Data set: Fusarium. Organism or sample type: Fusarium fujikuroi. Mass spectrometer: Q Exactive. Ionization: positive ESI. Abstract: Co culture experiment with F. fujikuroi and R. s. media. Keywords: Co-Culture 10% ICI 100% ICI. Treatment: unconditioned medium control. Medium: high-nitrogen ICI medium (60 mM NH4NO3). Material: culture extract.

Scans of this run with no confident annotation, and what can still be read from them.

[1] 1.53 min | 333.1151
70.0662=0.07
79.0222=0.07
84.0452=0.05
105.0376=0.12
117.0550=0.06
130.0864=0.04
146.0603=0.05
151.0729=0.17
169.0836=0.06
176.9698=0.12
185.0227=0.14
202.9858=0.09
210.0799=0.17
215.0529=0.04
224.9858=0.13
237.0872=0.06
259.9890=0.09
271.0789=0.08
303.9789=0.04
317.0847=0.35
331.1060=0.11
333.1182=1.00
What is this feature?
Likely metal adduct ion.

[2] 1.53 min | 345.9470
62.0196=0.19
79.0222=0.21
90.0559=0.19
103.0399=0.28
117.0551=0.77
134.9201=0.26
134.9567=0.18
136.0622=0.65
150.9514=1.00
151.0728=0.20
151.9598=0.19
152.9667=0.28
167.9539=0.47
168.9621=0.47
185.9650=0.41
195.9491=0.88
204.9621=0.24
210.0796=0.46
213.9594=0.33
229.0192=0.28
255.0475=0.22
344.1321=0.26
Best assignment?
Fragments with one fitting formula: 117.0551 C5H9O3+, 103.0399 C4H7O3+, 90.0559 C3H8NO2+.

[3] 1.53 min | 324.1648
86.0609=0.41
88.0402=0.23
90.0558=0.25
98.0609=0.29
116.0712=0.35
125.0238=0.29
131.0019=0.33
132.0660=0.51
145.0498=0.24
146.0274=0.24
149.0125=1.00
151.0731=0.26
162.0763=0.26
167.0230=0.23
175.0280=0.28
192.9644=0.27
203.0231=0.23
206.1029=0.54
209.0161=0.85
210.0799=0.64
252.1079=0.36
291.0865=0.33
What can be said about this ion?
Fragments with one fitting formula: 132.0660 C5H10NO3+, 116.0712 C5H10NO2+, 98.0609 C5H8NO+, 90.0558 C3H8NO2+, 88.0402 C3H6NO2+, 86.0609 C4H8NO+.
